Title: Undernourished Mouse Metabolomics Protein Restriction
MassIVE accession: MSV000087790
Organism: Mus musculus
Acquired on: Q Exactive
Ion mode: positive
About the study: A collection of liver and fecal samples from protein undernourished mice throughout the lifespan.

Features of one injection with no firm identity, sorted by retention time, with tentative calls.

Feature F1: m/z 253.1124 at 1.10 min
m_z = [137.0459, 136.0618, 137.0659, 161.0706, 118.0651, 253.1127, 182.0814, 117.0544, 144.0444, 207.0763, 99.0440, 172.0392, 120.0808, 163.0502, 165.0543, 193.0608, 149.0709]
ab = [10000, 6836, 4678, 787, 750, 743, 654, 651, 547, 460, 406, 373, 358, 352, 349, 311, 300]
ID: Best ion formula, uncertain: C10H14N5O3+. The selected precursor is its M+1 isotope peak.

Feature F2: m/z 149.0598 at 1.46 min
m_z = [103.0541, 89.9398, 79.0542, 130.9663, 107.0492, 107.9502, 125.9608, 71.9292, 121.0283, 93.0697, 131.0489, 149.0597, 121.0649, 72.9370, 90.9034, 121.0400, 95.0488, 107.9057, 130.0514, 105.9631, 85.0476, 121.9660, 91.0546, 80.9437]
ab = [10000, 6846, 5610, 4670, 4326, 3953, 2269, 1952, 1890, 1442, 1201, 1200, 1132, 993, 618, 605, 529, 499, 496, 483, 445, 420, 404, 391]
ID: C9H9O2+; most likely C9H8O2 as [M+H]+. No structure assigned.
Peak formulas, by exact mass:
79.0542 = C6H7+
91.0546 = C7H7+
93.0697 = C7H9+
95.0488 = C6H7O+
103.0541 = C8H7+
107.0492 = C7H7O+
121.0283 = C7H5O2+
121.0649 = C8H9O+
131.0489 = C9H7O+
149.0597 = C9H9O2+ precursor

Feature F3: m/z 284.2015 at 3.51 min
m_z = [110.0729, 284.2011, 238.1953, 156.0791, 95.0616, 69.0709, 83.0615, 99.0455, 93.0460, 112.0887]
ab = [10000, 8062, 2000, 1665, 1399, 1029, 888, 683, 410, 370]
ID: Mass differences fit CH2O2 to 238.1953. Candidate ion formulas, none certain: C19H26NO+ (score 0.35, explains 27%). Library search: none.
